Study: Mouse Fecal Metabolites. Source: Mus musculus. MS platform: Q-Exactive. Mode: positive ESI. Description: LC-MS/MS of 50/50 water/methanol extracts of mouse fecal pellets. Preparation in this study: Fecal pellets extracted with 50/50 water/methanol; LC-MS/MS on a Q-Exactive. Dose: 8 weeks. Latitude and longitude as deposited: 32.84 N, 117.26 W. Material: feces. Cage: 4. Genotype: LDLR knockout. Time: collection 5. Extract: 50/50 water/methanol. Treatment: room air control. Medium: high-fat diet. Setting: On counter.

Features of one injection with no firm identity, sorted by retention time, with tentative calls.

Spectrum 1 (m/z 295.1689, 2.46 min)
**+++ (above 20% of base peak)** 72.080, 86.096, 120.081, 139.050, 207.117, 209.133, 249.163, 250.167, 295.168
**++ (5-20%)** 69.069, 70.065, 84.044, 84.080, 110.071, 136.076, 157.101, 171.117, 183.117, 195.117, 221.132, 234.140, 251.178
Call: Mass differences fit CH2O2 to 249.163. Low-mass fragments fit 171.117 C13H15+, 157.101 C12H13+, 120.081 C8H10N+, 86.096 C5H12N+, 84.080 C5H10N+, 72.080 C4H10N+, 70.065 C4H8N+, 69.069 C5H9+. Often a marker: 120.081 (phenylalanine immonium), 86.096 (leucine or isoleucine immonium), 70.065 (proline immonium); isomers are possible. No confident formula. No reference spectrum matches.

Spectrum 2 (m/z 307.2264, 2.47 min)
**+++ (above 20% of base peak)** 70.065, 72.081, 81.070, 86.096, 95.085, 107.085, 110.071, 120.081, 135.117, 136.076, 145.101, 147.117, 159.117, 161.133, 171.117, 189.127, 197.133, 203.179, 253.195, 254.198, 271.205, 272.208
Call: Mass differences fit 2 H2O to 271.205, 3 H2O to 253.195. Low-mass fragments fit 161.133 C12H17+, 159.117 C12H15+, 147.117 C11H15+, 145.101 C11H13+, 135.117 C10H15+, 107.085 C8H11+, 95.085 C7H11+, 86.096 C5H12N+, 81.070 C6H9+, 72.081 C4H10N+, 70.065 C4H8N+. Often a marker: 86.096 (leucine or isoleucine immonium), 70.065 (proline immonium); isomers are possible. No confident formula. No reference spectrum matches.

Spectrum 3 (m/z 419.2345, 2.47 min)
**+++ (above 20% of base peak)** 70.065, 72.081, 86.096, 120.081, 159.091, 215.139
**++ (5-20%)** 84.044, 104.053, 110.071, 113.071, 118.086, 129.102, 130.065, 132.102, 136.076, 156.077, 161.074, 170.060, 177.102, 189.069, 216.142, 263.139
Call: Low-mass fragments fit 159.091 C10H11N2+, 130.065 C9H8N+, 120.081 C8H10N+, 118.086 C5H12NO2+, 113.071 C5H9N2O+, 86.096 C5H12N+, 84.044 C4H6NO+, 72.081 C4H10N+, 70.065 C4H8N+. Often a marker: 159.091 (tryptophan immonium), 120.081 (phenylalanine immonium), 86.096 (leucine or isoleucine immonium); isomers are possible. Tentative formulas, best first: C23H35N2O3S+, score 0.09. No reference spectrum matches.

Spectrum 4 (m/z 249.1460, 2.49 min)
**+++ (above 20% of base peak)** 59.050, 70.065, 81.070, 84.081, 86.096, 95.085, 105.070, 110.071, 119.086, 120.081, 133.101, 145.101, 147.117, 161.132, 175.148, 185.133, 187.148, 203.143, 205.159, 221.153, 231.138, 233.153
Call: Low-mass fragments fit 95.085 C7H11+, 86.096 C5H12N+, 84.081 C5H10N+, 81.070 C6H9+, 70.065 C4H8N+, 59.050 C3H7O+. Often a marker: 86.096 (leucine or isoleucine immonium), 84.081 (lysine or pipecolate immonium), 70.065 (proline immonium); isomers are possible. No confident formula. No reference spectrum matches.

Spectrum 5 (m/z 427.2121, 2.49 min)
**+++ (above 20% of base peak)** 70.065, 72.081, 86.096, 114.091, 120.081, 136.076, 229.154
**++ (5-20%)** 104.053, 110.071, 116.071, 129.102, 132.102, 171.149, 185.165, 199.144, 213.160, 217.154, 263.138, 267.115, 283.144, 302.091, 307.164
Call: Low-mass fragments fit 120.081 C8H10N+, 116.071 C5H10NO2+, 86.096 C5H12N+, 72.081 C4H10N+, 70.065 C4H8N+. Often a marker: 120.081 (phenylalanine immonium), 86.096 (leucine or isoleucine immonium), 70.065 (proline immonium); isomers are possible. No confident formula. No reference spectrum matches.

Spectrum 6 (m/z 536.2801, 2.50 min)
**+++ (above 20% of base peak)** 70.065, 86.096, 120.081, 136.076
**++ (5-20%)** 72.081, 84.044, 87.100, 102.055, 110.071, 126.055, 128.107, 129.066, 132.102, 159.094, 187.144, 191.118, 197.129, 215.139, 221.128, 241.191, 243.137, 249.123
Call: Low-mass fragments fit 120.081 C8H10N+, 102.055 C4H8NO2+, 86.096 C5H12N+, 84.044 C4H6NO+, 72.081 C4H10N+, 70.065 C4H8N+. Often a marker: 120.081 (phenylalanine immonium), 86.096 (leucine or isoleucine immonium), 70.065 (proline immonium); isomers are possible. No confident formula. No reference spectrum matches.

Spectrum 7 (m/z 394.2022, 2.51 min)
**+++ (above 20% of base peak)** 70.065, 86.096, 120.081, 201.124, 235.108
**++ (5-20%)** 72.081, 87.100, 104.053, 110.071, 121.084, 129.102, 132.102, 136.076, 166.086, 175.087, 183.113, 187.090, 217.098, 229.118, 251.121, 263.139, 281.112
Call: Low-mass fragments fit 120.081 C8H10N+, 86.096 C5H12N+, 72.081 C4H10N+, 70.065 C4H8N+. Often a marker: 120.081 (phenylalanine immonium), 86.096 (leucine or isoleucine immonium), 70.065 (proline immonium); isomers are possible. No confident formula. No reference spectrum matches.

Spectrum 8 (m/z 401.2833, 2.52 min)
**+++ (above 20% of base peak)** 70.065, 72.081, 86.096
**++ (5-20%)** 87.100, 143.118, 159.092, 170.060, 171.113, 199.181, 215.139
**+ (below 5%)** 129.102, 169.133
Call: Low-mass fragments fit 159.092 C10H11N2+, 86.096 C5H12N+, 72.081 C4H10N+, 70.065 C4H8N+. Often a marker: 86.096 (leucine or isoleucine immonium), 70.065 (proline immonium); isomers are possible. Tentative formulas, best first: C21H41N2O3S+, score 0.35. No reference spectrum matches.

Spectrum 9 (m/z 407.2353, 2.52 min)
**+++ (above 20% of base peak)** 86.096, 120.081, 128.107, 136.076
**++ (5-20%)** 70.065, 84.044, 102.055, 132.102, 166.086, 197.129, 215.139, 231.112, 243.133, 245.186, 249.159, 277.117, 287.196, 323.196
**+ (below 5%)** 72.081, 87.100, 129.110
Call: Low-mass fragments fit 120.081 C8H10N+, 102.055 C4H8NO2+, 86.096 C5H12N+, 84.044 C4H6NO+, 70.065 C4H8N+. Often a marker: 120.081 (phenylalanine immonium), 86.096 (leucine or isoleucine immonium); isomers are possible. Tentative formulas, best first: C18H35N2O8+, score 0.10. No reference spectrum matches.

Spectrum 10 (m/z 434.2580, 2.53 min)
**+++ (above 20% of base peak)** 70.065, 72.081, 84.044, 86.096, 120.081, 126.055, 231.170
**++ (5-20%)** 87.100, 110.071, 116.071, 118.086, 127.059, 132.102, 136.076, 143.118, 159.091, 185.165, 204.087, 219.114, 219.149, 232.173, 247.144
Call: Low-mass fragments fit 159.091 C10H11N2+, 120.081 C8H10N+, 118.086 C5H12NO2+, 116.071 C5H10NO2+, 86.096 C5H12N+, 84.044 C4H6NO+, 72.081 C4H10N+, 70.065 C4H8N+. Often a marker: 120.081 (phenylalanine immonium), 86.096 (leucine or isoleucine immonium), 84.044 (glutamate or glutamine fragment); isomers are possible. No confident formula. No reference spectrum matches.

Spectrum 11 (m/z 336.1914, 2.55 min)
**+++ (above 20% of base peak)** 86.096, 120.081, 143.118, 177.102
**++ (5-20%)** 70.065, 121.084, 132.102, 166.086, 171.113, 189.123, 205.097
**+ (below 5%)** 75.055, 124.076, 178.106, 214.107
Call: Tentatively Gly-Leu-Phe, CC(C)CC(NC(=O)CN)C(=O)NC(Cc1ccccc1)C(=O)O or a related isomer (C17H25N3O4, [M+H]+). Likely class: Carboxylic acids and derivatives.
Annotated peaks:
  70.065 C4H8N+
  75.055 C2H7N2O+
  86.096 C5H12N+
  120.081 C8H10N+
  124.076 C7H10NO+
  132.102 C6H14NO2+
  143.118 C7H15N2O+ (loss of C10H11NO3)
  166.086 C9H12NO2+ (loss of C8H14N2O2)
  171.113 C8H15N2O2+ (loss of C9H11NO2)
  177.102 C10H13N2O+ (loss of C7H13NO3)
  189.123 C8H17N2O3+ (loss of C9H9NO)
  205.097 C11H13N2O2+ (loss of C6H13NO2)
  214.107 C10H16NO4+ (loss of C7H10N2)
Structure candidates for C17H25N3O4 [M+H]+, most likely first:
  0.29 Gly-Leu-Phe, CC(C)CC(NC(=O)CN)C(=O)NC(Cc1ccccc1)C(=O)O
  0.05 Gly-Phe-Leu, CC(C)CC(NC(=O)C(Cc1ccccc1)NC(=O)CN)C(=O)O
  0.05 Gly-Phe-Ile, CCC(C)C(NC(=O)C(Cc1ccccc1)NC(=O)CN)C(=O)O
  0.05 Gly-Ile-Phe, CCC(C)C(NC(=O)CN)C(=O)NC(Cc1ccccc1)C(=O)O
  0.56 not listed

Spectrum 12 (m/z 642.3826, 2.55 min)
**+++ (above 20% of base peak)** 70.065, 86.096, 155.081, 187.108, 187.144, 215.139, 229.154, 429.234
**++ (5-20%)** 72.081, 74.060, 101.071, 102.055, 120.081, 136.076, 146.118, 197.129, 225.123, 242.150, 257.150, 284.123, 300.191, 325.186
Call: Low-mass fragments fit 120.081 C8H10N+, 102.055 C4H8NO2+, 101.071 C4H9N2O+, 86.096 C5H12N+, 74.060 C3H8NO+, 72.081 C4H10N+, 70.065 C4H8N+. Often a marker: 86.096 (leucine or isoleucine immonium), 70.065 (proline immonium); isomers are possible. No confident formula. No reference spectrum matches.

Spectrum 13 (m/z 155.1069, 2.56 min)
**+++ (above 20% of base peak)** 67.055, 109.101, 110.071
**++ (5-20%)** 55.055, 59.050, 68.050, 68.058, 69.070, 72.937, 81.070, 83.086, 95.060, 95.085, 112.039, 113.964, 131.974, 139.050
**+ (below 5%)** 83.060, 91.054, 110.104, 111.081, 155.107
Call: Ion C9H15O2+, likely [M+H]+ of C9H14O2; structure open.
Annotated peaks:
  55.055 C4H7+ (loss of C5H8O2)
  59.050 C3H7O+ (loss of C6H8O)
  67.055 C5H7+ (loss of C4H8O2)
  69.070 C5H9+ (loss of C4H6O2)
  81.070 C6H9+ (loss of C3H6O2)
  83.086 C6H11+ (loss of C3H4O2)
  91.054 C7H7+ (loss of C2H8O2)
  95.085 C7H11+ (loss of C2H4O2)
  109.101 C8H13+ (loss of CH2O2)
  111.081 C7H11O+ (loss of C2H4O)
  155.107 C9H15O2+ (precursor)

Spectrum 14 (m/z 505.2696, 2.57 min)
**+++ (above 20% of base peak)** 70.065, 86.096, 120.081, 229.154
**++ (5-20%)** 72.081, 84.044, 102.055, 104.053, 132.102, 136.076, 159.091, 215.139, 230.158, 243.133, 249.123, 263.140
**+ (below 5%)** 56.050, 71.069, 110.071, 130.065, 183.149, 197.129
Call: Ion C25H37N4O7+, likely [M+H]+ of C25H36N4O7; structure open.
Annotated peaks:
  56.050 C3H6N+
  70.065 C4H8N+
  72.081 C4H10N+
  84.044 C4H6NO+
  86.096 C5H12N+
  102.055 C4H8NO2+
  110.071 C5H8N3+
  120.081 C8H10N+
  130.065 C9H8N+
  132.102 C6H14NO2+
  136.076 C8H10NO+
  159.091 C10H11N2+
  183.149 C10H19N2O+
  197.129 C10H17N2O2+
  215.139 C10H19N2O3+
  229.154 C11H21N2O3+
  243.133 C11H19N2O4+
  249.123 C13H17N2O3+
  263.140 C14H19N2O3+

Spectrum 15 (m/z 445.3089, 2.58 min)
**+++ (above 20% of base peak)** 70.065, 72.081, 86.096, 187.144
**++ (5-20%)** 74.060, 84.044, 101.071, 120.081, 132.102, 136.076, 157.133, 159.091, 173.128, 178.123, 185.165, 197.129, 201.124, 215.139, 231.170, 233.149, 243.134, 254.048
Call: Low-mass fragments fit 159.091 C10H11N2+, 120.081 C8H10N+, 101.071 C4H9N2O+, 86.096 C5H12N+, 84.044 C4H6NO+, 74.060 C3H8NO+, 72.081 C4H10N+, 70.065 C4H8N+. Often a marker: 86.096 (leucine or isoleucine immonium), 70.065 (proline immonium); isomers are possible. Tentative formulas, best first: C23H45N2O4S+, score 0.10. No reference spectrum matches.

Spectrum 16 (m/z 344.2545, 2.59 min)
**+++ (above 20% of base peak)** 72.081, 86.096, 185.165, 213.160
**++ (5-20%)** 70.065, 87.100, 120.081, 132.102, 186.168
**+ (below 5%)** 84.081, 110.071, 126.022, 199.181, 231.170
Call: Tentatively Val-Leu-Ile, CCC(C)C(NC(=O)C(CC(C)C)NC(=O)C(N)C(C)C)C(=O)O or a related isomer (C17H33N3O4, [M+H]+).
Annotated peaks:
  70.065 C4H8N+
  72.081 C4H10N+
  84.081 C5H10N+
  86.096 C5H12N+
  110.071 C5H8N3+
  120.081 C8H10N+
  132.102 C6H14NO2+
  185.165 C10H21N2O+ (loss of C7H13NO3)
  199.181 C11H23N2O+ (loss of C6H11NO3)
  213.160 C11H21N2O2+ (loss of C6H13NO2)
  231.170 C11H23N2O3+ (loss of C6H11NO)
Structure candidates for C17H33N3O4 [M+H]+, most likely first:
  0.06 Val-Ile-Ile, CCC(C)C(NC(=O)C(NC(=O)C(N)C(C)C)C(C)CC)C(=O)O
  0.04 Val-Ile-Leu, CCC(C)C(NC(=O)C(N)C(C)C)C(=O)NC(CC(C)C)C(=O)O
  0.03 Val-Leu-Ile, CCC(C)C(NC(=O)C(CC(C)C)NC(=O)C(N)C(C)C)C(=O)O
  0.87 not listed

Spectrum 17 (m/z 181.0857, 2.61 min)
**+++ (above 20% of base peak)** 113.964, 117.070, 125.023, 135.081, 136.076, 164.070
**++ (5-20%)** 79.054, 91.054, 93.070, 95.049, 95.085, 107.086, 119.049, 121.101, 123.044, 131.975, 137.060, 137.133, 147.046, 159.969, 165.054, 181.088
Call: Ion formula C10H13O3+; adduct and structure open.
Annotated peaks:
  79.054 C6H7+ (loss of C4H6O3)
  91.054 C7H7+ (loss of C3H6O3)
  93.070 C7H9+ (loss of C3H4O3)
  95.049 C6H7O+ (loss of C4H6O2)
  95.085 C7H11+ (loss of C3H2O3)
  107.086 C8H11+ (loss of C2H2O3)
  117.070 C9H9+ (loss of CH2O2 + H2O)
  119.049 C8H7O+ (loss of C2H6O2)
  123.044 C7H7O2+ (loss of C3H6O)
  125.023 C6H5O3+ (loss of C4H8)
  135.081 C9H11O+ (loss of CH2O2)
  137.060 C8H9O2+ (loss of C2H4O)
  165.054 C9H9O3+ (loss of CH4)

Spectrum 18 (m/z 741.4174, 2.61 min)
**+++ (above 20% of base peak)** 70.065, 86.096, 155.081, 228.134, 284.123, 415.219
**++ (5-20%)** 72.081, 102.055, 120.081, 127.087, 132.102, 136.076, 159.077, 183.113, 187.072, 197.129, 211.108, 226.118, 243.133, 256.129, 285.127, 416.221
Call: Tentative composition C33H57N8O11+. A better scan would help confirm this.
Annotated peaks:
  70.065 C4H8N+
  72.081 C4H10N+
  86.096 C5H12N+
  102.055 C4H8NO2+
  120.081 C8H10N+
  127.087 C6H11N2O+
  132.102 C6H14NO2+
  136.076 C8H10NO+
  155.081 C7H11N2O2+
  159.077 C6H11N2O3+
  183.113 C9H15N2O2+
  197.129 C10H17N2O2+
  211.108 C10H15N2O3+
  226.118 C10H16N3O3+
  228.134 C10H18N3O3+
  243.133 C11H19N2O4+
  284.123 C12H18N3O5+

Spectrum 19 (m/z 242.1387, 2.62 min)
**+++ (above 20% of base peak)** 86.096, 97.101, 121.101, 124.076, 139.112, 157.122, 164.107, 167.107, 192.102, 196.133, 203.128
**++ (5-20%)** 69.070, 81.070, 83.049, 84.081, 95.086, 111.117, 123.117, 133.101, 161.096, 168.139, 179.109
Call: Tentatively 10-(carboxymethylamino)-10-oxodecanoic acid, O=C(O)CCCCCCCCC(=O)NCC(=O)O or a related isomer (C12H21NO5, [M+H-H2O]+). Likely class: Carboxylic acids and derivatives.
Annotated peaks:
  69.070 C5H9+ (loss of C7H11NO4)
  81.070 C6H9+ (loss of C6H11NO4)
  83.049 C5H7O+ (loss of C7H13NO3)
  84.081 C5H10N+ (loss of C7H10O4)
  86.096 C5H12N+ (loss of C7H8O4)
  95.086 C7H11+ (loss of C5H9NO4)
  97.101 C7H13+ (loss of C5H7NO4)
  111.117 C8H15+ (loss of C4H5NO4)
  121.101 C9H13+ (loss of C3H7NO4)
  123.117 C9H15+ (loss of C3H5NO4)
  124.076 C7H10NO+ (loss of C5H10O3)
  133.101 C10H13+ (loss of C2H7NO4)
  139.112 C9H15O+ (loss of C3H5NO3)
  157.122 C9H17O2+ (loss of C3H3NO2)
  161.096 C11H13O+ (loss of CH7NO3)
  164.107 C10H14NO+ (loss of C2H6O3)
  167.107 C10H15O2+ (loss of C2H5NO2)
  168.139 C10H18NO+ (loss of C2H2O3)
  192.102 C11H14NO2+ (loss of CH6O2)
  196.133 C11H18NO2+ (loss of CH2O2)
  203.128 C10H19O4+ (loss of C2HN)
Structure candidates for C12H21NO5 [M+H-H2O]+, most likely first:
  0.39 10-(carboxymethylamino)-10-oxodecanoic acid, O=C(O)CCCCCCCCC(=O)NCC(=O)O
  0.61 not listed

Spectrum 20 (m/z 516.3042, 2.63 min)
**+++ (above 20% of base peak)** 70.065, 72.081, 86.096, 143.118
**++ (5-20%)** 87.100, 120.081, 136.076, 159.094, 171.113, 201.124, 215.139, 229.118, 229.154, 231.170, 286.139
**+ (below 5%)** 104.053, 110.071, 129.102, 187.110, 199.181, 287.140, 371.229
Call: Ion C23H42N5O8+, likely [M+H]+ of C23H41N5O8; structure open.
Annotated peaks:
  70.065 C4H8N+
  72.081 C4H10N+
  86.096 C5H12N+
  110.071 C5H8N3+
  120.081 C8H10N+
  129.102 C6H13N2O+
  136.076 C8H10NO+
  143.118 C7H15N2O+
  171.113 C8H15N2O2+
  199.181 C11H23N2O+
  201.124 C9H17N2O3+
  215.139 C10H19N2O3+
  229.118 C10H17N2O4+
  229.154 C11H21N2O3+
  231.170 C11H23N2O3+
  286.139 C12H20N3O5+
  371.229 C17H31N4O5+ (loss of C6H11NO3)

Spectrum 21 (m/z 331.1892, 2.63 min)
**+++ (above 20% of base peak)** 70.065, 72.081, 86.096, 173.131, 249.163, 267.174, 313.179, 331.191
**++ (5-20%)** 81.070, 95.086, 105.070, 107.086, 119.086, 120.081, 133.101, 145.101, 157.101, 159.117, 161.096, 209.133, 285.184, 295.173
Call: Mass differences fit H2O to 313.179, CH2O2 to 285.184, CH2O2 + H2O to 267.174. Low-mass fragments fit 159.117 C12H15+, 157.101 C12H13+, 145.101 C11H13+, 133.101 C10H13+, 120.081 C8H10N+, 119.086 C9H11+, 107.086 C8H11+, 105.070 C8H9+, 95.086 C7H11+, 86.096 C5H12N+, 81.070 C6H9+, 72.081 C4H10N+, 70.065 C4H8N+. Often a marker: 120.081 (phenylalanine immonium), 86.096 (leucine or isoleucine immonium), 70.065 (proline immonium); isomers are possible. No confident formula. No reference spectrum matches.

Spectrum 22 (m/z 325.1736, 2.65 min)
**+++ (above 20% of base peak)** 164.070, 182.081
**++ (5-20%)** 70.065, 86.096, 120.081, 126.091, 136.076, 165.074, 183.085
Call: Low-mass fragments fit 120.081 C8H10N+, 86.096 C5H12N+, 70.065 C4H8N+. No confident formula. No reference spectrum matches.
